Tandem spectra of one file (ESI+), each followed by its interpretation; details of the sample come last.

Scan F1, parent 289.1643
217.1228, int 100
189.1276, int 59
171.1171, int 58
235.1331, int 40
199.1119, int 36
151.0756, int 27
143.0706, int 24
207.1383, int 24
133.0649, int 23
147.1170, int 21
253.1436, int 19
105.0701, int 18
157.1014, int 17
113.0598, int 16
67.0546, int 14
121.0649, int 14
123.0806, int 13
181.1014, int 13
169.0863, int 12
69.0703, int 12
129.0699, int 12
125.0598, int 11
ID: Best ion formula, uncertain: C14H25O6+. RT = 2.4 min.
Fragment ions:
67.0546 C5H7+
69.0703 C5H9+
105.0701 C8H9+
113.0598 C6H9O2+
121.0649 C8H9O+
123.0806 C8H11O+
125.0598 C7H9O2+
129.0699 C10H9+
133.0649 C9H9O+
143.0706 C7H11O3+
147.1170 C11H15+
151.0756 C9H11O2+
157.1014 C12H13+
169.0863 C9H13O3+
171.1171 C13H15+
189.1276 C13H17O+
199.1119 C14H15O+ (loss of H10O5)
207.1383 C13H19O2+ (loss of CH6O4)
217.1228 C14H17O2+ (loss of H8O4)
235.1331 C14H19O3+ (loss of 3 H2O)
253.1436 C14H21O4+ (loss of 2 H2O)

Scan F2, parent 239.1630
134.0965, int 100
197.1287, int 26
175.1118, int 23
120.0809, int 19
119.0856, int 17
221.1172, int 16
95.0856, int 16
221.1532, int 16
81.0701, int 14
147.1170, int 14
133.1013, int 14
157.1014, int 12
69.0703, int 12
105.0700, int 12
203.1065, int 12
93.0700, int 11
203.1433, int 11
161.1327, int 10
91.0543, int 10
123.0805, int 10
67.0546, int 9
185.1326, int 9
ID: Losses from the precursor: H2O to 221.1532. Small ions: 161.1327 C12H17+, 147.1170 C11H15+, 133.1013 C10H13+, 119.0856 C9H11+, 105.0700 C8H9+, 95.0856 C7H11+, 93.0700 C7H9+, 91.0543 C7H7+, 81.0701 C6H9+, 69.0703 C5H9+, 67.0546 C5H7+. RT = 2.5 min

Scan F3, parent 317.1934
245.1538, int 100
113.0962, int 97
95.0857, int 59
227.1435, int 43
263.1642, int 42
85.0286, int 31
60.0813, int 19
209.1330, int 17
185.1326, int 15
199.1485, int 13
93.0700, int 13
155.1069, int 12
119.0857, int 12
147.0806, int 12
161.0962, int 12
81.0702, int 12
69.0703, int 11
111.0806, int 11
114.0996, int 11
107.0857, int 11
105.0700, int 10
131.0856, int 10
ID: Small ions: 131.0856 C10H11+, 119.0857 C9H11+, 107.0857 C8H11+, 105.0700 C8H9+, 95.0857 C7H11+, 93.0700 C7H9+, 85.0286 C4H5O2+, 81.0702 C6H9+, 69.0703 C5H9+, 60.0813 C3H10N+. Often a marker: 85.0286 (the acylcarnitine marker); isomers are possible. RT = 2.5 min

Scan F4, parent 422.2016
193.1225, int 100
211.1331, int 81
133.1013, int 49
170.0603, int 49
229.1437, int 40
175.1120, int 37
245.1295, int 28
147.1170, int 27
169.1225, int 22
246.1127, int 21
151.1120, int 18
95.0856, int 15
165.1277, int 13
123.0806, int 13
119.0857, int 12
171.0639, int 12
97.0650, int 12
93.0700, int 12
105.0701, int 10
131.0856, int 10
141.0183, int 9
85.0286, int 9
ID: Best ion formula, uncertain: C18H32NO10+. RT = 2.5 min.
Fragment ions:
85.0286 C4H5O2+
93.0700 C7H9+
95.0856 C7H11+
97.0650 C6H9O+
105.0701 C8H9+
119.0857 C9H11+
123.0806 C8H11O+
131.0856 C10H11+
133.1013 C10H13+
141.0183 C6H5O4+
147.1170 C11H15+
151.1120 C10H15O+
165.1277 C11H17O+
169.1225 C10H17O2+
170.0603 C11H8NO+
175.1120 C12H15O+
193.1225 C12H17O2+
211.1331 C12H19O3+
229.1437 C12H21O4+

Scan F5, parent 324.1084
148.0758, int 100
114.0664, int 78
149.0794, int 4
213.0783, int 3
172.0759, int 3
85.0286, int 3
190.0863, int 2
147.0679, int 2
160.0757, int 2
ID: Ion C15H18NO7+, likely [M+H]+ of C15H17NO7; structure open. A better scan would help confirm this. RT = 2.5 min.
Fragment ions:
148.0758 C9H10NO+

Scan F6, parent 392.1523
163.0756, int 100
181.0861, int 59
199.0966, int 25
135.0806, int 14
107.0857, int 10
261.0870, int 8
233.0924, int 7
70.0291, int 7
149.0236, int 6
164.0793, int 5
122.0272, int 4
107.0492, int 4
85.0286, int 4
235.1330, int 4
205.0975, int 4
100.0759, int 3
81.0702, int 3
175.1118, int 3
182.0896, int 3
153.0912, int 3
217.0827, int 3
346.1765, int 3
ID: Small ions: 107.0857 C8H11+, 70.0291 C3H4NO+. RT = 2.5 min

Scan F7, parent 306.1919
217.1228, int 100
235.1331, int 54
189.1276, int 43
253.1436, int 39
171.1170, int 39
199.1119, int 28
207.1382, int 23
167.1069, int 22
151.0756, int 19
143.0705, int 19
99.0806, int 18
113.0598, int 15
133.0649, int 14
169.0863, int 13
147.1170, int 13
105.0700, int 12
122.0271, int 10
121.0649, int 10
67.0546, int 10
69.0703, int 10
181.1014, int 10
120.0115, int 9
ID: Best ion formula, uncertain: C14H28NO6+. Another ion of the same compound would help confirm this. RT = 2.4 min.
Fragment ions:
67.0546 C5H7+
69.0703 C5H9+
99.0806 C6H11O+
105.0700 C8H9+
113.0598 C6H9O2+
121.0649 C8H9O+
133.0649 C9H9O+
143.0705 C7H11O3+
147.1170 C11H15+
151.0756 C9H11O2+
167.1069 C10H15O2+
171.1170 C13H15+
189.1276 C13H17O+
207.1382 C13H19O2+ (loss of CH9NO4)
217.1228 C14H17O2+ (loss of H11NO4)
235.1331 C14H19O3+ (loss of H9NO3)
253.1436 C14H21O4+ (loss of 2 H2O + NH3)

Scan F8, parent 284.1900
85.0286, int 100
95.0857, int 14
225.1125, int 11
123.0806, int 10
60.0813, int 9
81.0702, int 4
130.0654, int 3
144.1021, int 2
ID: Small ions: 95.0857 C7H11+, 60.0813 C3H10N+. RT = 2.5 min

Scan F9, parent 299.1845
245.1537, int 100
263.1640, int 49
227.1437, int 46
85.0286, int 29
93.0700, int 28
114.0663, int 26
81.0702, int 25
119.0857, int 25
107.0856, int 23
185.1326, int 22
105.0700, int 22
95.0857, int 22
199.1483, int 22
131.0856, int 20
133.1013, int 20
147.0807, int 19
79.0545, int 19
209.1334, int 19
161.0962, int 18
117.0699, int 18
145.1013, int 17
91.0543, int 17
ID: Losses from the precursor: 2 H2O to 263.1640, 3 H2O to 245.1537. Small ions: 145.1013 C11H13+, 133.1013 C10H13+, 131.0856 C10H11+, 119.0857 C9H11+, 117.0699 C9H9+, 107.0856 C8H11+, 105.0700 C8H9+, 95.0857 C7H11+, 93.0700 C7H9+, 91.0543 C7H7+, 85.0286 C4H5O2+, 81.0702 C6H9+, 79.0545 C6H7+. Often a marker: 91.0543 (benzyl or tropylium); isomers are possible. RT = 2.5 min

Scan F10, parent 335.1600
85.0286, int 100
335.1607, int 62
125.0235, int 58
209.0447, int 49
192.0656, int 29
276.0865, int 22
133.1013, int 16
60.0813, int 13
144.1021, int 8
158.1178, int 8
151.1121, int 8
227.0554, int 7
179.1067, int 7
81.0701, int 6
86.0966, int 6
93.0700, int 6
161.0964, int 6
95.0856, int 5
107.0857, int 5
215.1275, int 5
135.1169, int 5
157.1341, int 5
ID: Ion C17H23N2O5+, likely [M+H]+ of C17H22N2O5; structure open. RT = 2.4 min.
Fragment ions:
60.0813 C3H10N+
81.0701 C6H9+
85.0286 C4H5O2+
86.0966 C5H12N+
93.0700 C7H9+
95.0856 C7H11+
107.0857 C8H11+
125.0235 C6H5O3+
133.1013 C10H13+
135.1169 C10H15+
144.1021 C7H14NO2+
151.1121 C10H15O+
157.1341 C8H17N2O+
158.1178 C8H16NO2+
161.0964 C11H13O+
179.1067 C11H15O2+
192.0656 C10H10NO3+
209.0447 C10H9O5+
215.1275 C11H19O4+
276.0865 C14H14NO5+ (loss of C3H9N)
335.1607 C17H23N2O5+ precursor

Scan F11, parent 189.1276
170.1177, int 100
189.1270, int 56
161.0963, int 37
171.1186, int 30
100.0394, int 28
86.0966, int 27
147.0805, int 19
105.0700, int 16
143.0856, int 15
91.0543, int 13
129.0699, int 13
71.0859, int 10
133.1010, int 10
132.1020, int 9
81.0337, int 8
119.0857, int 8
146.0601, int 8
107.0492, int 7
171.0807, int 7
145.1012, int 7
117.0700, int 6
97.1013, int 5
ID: Losses from the precursor: C2H4 to 161.0963, C3H6 to 147.0805, C2H6O to 143.0856. Small ions: 145.1012 C11H13+, 143.0856 C11H11+, 133.1010 C10H13+, 129.0699 C10H9+, 119.0857 C9H11+, 117.0700 C9H9+, 105.0700 C8H9+, 97.1013 C7H13+, 91.0543 C7H7+, 81.0337 C5H5O+, 71.0859 C5H11+. RT = 2.4 min

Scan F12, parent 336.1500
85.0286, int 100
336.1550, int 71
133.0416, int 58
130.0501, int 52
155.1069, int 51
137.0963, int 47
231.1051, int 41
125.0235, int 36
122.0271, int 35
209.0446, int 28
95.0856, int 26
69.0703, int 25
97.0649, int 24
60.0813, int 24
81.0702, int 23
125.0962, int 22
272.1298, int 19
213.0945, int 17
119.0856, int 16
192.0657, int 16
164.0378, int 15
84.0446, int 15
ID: Small ions: 130.0501 C5H8NO3+, 119.0856 C9H11+, 95.0856 C7H11+, 85.0286 C4H5O2+, 84.0446 C4H6NO+, 81.0702 C6H9+, 69.0703 C5H9+, 60.0813 C3H10N+. Often a marker: 85.0286 (the acylcarnitine marker); isomers are possible. RT = 2.4 min

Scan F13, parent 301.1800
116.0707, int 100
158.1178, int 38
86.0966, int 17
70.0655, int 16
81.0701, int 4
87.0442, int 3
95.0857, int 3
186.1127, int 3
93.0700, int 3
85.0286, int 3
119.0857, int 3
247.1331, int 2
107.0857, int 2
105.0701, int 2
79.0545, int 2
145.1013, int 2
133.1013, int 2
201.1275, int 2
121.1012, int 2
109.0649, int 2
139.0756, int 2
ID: Small ions: 86.0966 C5H12N+, 70.0655 C4H8N+. Often a marker: 86.0966 (leucine or isoleucine immonium), 70.0655 (proline immonium); isomers are possible. RT = 2.5 min

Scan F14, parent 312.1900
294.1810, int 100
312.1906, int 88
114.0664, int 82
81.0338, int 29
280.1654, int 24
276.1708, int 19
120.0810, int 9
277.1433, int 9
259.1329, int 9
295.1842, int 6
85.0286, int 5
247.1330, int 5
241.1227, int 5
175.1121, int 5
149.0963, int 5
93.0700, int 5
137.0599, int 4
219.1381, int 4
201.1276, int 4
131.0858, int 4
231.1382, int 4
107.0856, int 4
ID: Losses from the precursor: H2O to 294.1810. Small ions: 120.0810 C8H10N+, 85.0286 C4H5O2+, 81.0338 C5H5O+. Tentative formulas, best first: C13H27N3NaO4+ 0.20. RT = 2.4 min

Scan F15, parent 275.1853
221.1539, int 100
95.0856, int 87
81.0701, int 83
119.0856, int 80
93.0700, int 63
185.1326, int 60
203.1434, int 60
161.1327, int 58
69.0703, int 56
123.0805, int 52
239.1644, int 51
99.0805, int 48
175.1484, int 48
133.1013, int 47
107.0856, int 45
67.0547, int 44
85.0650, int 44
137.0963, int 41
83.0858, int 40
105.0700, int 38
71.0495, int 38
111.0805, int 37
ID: Ion C14H27O5+, likely [M+H]+ of C14H26O5; structure open. RT = 2.4 min.
Fragment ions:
67.0547 C5H7+
69.0703 C5H9+
71.0495 C4H7O+
81.0701 C6H9+
83.0858 C6H11+
85.0650 C5H9O+
93.0700 C7H9+
95.0856 C7H11+
99.0805 C6H11O+
105.0700 C8H9+
107.0856 C8H11+
111.0805 C7H11O+
119.0856 C9H11+
123.0805 C8H11O+
133.1013 C10H13+
137.0963 C9H13O+
161.1327 C12H17+
175.1484 C13H19+
185.1326 C14H17+ (loss of H10O5)
203.1434 C14H19O+ (loss of H8O4)
221.1539 C14H21O2+ (loss of 3 H2O)
239.1644 C14H23O3+ (loss of 2 H2O)

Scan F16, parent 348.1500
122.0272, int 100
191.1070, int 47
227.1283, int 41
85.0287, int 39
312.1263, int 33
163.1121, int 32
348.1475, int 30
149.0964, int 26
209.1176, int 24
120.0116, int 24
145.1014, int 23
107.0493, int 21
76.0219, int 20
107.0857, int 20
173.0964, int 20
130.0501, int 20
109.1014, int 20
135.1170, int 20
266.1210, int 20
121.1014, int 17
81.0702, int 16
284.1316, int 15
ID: Ion C15H26NO6S+, likely [M+H]+ of C15H25NO6S; structure open. RT = 2.5 min.
Fragment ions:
76.0219 C2H6NS+
81.0702 C6H9+
85.0287 C4H5O2+
107.0493 C7H7O+
107.0857 C8H11+
109.1014 C8H13+
120.0116 C3H6NO2S+
121.1014 C9H13+
122.0272 C3H8NO2S+
130.0501 C5H8NO3+
135.1170 C10H15+
145.1014 C11H13+
149.0964 C10H13O+
163.1121 C11H15O+
173.0964 C12H13O+
191.1070 C12H15O2+
209.1176 C12H17O3+
227.1283 C12H19O4+
266.1210 C14H20NO2S+ (loss of CH6O4)
284.1316 C14H22NO3S+ (loss of CH2O2 + H2O)
312.1263 C15H22NO4S+ (loss of 2 H2O)
348.1475 C15H26NO6S+ precursor
Ranked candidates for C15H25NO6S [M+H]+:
0.06 NC(CSC(C=CCCCCCCC(=O)O)CC(=O)O)C(=O)O (in silico)
0.04 NC(CSC1CC(=O)OC1CCCCCCCC(=O)O)C(=O)O (in silico)
0.90 not listed

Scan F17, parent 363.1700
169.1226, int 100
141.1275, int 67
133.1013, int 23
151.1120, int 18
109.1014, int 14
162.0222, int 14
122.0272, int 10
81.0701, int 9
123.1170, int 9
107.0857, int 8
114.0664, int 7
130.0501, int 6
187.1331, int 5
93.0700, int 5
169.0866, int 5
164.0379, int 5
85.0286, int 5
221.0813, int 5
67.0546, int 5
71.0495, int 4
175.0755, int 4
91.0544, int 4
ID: Tentative formulas, best first: C22H23N2O3+ 0.70. Top candidate: [M+H]+ of C22H22N2O3. Under C22H23N2O3+: main product ions: 175.0755 C11H11O2+, 169.1226 C10H17O2+, 169.0866 C9H13O3+, 151.1120 C10H15O+, 133.1013 C10H13+, 130.0501 C5H8NO3+, 123.1170 C9H15+, 109.1014 C8H13+, 107.0857 C8H11+, 93.0700 C7H9+, 91.0544 C7H7+, 85.0286 C4H5O2+, 81.0701 C6H9+, 71.0495 C4H7O+, 67.0546 C5H7+. RT = 2.5 min

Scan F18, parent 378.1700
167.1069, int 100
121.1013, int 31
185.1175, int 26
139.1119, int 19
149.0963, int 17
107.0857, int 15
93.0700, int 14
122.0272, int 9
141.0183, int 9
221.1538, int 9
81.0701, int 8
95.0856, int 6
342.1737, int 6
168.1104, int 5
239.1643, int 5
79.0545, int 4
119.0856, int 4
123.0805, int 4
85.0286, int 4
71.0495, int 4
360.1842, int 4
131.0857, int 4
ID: Tentative formulas, best first: C23H24NO4+ 0.71; C15H28N3O6S+ 0.20. Under C23H24NO4+: assigned ions: 185.1175 C10H17O3+, 167.1069 C10H15O2+, 149.0963 C10H13O+, 141.0183 C6H5O4+, 139.1119 C9H15O+, 123.0805 C8H11O+, 121.1013 C9H13+, 119.0856 C9H11+, 107.0857 C8H11+, 95.0856 C7H11+, 93.0700 C7H9+, 85.0286 C4H5O2+, 81.0701 C6H9+, 79.0545 C6H7+, 71.0495 C4H7O+. RT = 2.5 min

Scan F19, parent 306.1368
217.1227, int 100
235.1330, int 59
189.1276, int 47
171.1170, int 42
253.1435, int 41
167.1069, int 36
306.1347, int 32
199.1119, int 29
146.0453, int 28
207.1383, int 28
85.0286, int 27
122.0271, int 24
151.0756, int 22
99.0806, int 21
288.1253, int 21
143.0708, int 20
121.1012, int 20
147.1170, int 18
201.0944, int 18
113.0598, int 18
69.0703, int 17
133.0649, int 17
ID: Small ions: 171.1170 C13H15+, 147.1170 C11H15+, 143.0708 C7H11O3+, 121.1012 C9H13+, 85.0286 C4H5O2+, 69.0703 C5H9+. Tentative formulas, best first: C15H21N3O2P+ 0.09. RT = 2.4 min

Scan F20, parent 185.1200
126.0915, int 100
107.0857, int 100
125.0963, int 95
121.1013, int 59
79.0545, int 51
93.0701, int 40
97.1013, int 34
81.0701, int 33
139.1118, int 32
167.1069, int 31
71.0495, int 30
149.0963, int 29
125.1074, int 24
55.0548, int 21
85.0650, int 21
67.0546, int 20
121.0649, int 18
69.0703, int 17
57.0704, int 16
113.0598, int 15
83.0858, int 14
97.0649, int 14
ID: Unknown. RT = 2.5 min

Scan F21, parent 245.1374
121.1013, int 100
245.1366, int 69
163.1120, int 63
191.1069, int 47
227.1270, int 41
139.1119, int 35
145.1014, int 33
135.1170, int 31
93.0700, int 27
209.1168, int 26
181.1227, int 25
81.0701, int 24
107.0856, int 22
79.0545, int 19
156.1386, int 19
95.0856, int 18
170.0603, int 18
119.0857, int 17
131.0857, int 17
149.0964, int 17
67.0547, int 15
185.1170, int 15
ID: Losses from the precursor: H2O to 227.1270, 2 H2O to 209.1168, 3 H2O to 191.1069, CH2O2 + H2O to 181.1227. Small ions: 145.1014 C11H13+, 135.1170 C10H15+, 131.0857 C10H11+, 121.1013 C9H13+, 119.0857 C9H11+, 107.0856 C8H11+, 95.0856 C7H11+, 93.0700 C7H9+, 81.0701 C6H9+, 79.0545 C6H7+, 67.0547 C5H7+. RT = 2.4 min

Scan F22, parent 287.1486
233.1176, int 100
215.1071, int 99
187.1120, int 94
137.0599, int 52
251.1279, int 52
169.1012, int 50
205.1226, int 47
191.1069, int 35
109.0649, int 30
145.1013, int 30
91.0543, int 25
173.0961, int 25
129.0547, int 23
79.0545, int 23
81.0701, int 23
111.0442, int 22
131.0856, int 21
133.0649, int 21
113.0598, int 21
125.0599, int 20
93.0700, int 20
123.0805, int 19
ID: Ion C14H23O6+, likely [M+H]+ of C14H22O6; structure open. RT = 2.5 min.
Fragment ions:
79.0545 C6H7+
81.0701 C6H9+
91.0543 C7H7+
93.0700 C7H9+
109.0649 C7H9O+
111.0442 C6H7O2+
113.0598 C6H9O2+
123.0805 C8H11O+
125.0599 C7H9O2+
129.0547 C6H9O3+
131.0856 C10H11+
133.0649 C9H9O+
137.0599 C8H9O2+
145.1013 C11H13+
169.1012 C13H13+
173.0961 C12H13O+
187.1120 C13H15O+
191.1069 C12H15O2+ (loss of C2H8O4)
205.1226 C13H17O2+ (loss of CH6O4)
215.1071 C14H15O2+ (loss of H8O4)
233.1176 C14H17O3+ (loss of 3 H2O)
251.1279 C14H19O4+ (loss of 2 H2O)

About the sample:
Source: Homo sapiens
Instrument: Q Exactive
Run details: clinical group: healthy; method: C18 positive ESI, Q Exactive; extract: methanol; material: urine
Data set: Amerindians UrbanizationGradient
Repository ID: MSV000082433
